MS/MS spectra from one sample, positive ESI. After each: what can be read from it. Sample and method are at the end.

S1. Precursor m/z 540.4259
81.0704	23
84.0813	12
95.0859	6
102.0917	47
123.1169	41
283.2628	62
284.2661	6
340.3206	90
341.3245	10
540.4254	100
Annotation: Likely formula C31H57NO6 ([M+H]+, ion C31H58NO6+). tR 8.9 min.

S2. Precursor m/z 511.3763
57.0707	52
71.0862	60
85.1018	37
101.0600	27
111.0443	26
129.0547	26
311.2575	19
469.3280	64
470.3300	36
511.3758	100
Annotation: Low-mass fragments fit 129.0547 C6H9O3+, 111.0443 C6H7O2+, 101.0600 C5H9O2+, 85.1018 C6H13+, 71.0862 C5H11+. tR 8.9 min.

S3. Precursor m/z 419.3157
57.0707	29	C4H9+
58.0659	4
71.0862	74	C5H11+
83.0221	7
85.1017	41	C6H13+
92.0198	8
95.0858	3
127.1480	6	C9H19+
149.0232	100	C8H5O3+
379.3297	9
Annotation: Likely formula C26H42O4 ([M+H]+, ion C26H43O4+). Likely class: Benzene and substituted derivatives. tR 8.9 min.
Candidates for C26H42O4 [M+H]+, with the chance of each: Diisononyl phthalate, CC(C)CCCCCCOC(=O)c1ccccc1C(=O)OCCCCCCC(C)C (30%); Bis(3,5,5-trimethylhexyl) phthalate, CC(CCOC(=O)c1ccccc1C(=O)OCCC(C)CC(C)(C)C)CC(C)(C)C (5%); bis(2,4-dimethylheptyl) benzene-1,2-dicarboxylate, CCCC(C)CC(C)COC(=O)c1ccccc1C(=O)OCC(C)CC(C)CCC (3%); other (62%)

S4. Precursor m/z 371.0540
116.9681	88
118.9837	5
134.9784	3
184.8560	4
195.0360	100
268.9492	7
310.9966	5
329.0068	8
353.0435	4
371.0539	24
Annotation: Likely metal adduct ion. tR 8.9 min.

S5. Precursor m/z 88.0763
58.0660	1
70.0658	31	C4H8N+ (loss of H2O)
71.0500	1
72.0451	11	C3H6NO+ (loss of CH4)
72.0813	1
72.9987	2
88.0762	100	C4H10NO+ (precursor)
Annotation: Likely formula C4H9NO ([M+H]+, ion C4H10NO+). tR 8.9 min.

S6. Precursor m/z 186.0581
83.0861	1	C6H11+ (loss of C2HNO2S)
84.9602	11
88.0222	2	C3H6NS+ (loss of C5H6O2)
93.0576	4	C6H7N+•
102.9709	1
106.0654	15	C7H8N+ (loss of CH4O2S)
130.1590	2
168.0476	4	C8H10NOS+ (loss of H2O)
186.0580	100	C8H12NO2S+ (precursor)
Annotation: Best ion formula, uncertain: C8H12NO2S+. tR 8.9 min.

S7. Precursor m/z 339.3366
55.0545	6	C4H7+
57.0701	8	C4H9+
69.0706	17	C5H9+
71.0862	6	C5H11+
81.0705	5	C6H9+
83.0861	16	C6H11+
97.1017	11	C7H13+
296.3310	100	C20H42N+ (loss of HNCO)
297.3344	10
339.3407	20	C21H43N2O+ (precursor)
Annotation: Tentatively [(Z)-icos-11-enyl]urea, CCCCCCCCC=CCCCCCCCCCCNC(N)=O or a related isomer (C21H42N2O, [M+H]+). Likely class: Carboximidic acids and derivatives. tR 8.9 min.
Candidates for C21H42N2O [M+H]+, with the chance of each: [(Z)-icos-11-enyl]urea, CCCCCCCCC=CCCCCCCCCCCNC(N)=O (51%); other (49%)

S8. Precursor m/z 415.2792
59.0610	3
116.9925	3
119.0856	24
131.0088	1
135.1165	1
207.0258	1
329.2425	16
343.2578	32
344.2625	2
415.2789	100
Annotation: Low-mass fragments fit 119.0856 C9H11+, 59.0610 C2H7N2+. tR 8.9 min.

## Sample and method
Source: Homo sapiens
MS platform: Q-Exactive MS
Study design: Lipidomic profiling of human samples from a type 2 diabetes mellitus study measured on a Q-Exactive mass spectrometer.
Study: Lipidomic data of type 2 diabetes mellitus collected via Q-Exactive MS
Keywords: metabolomics
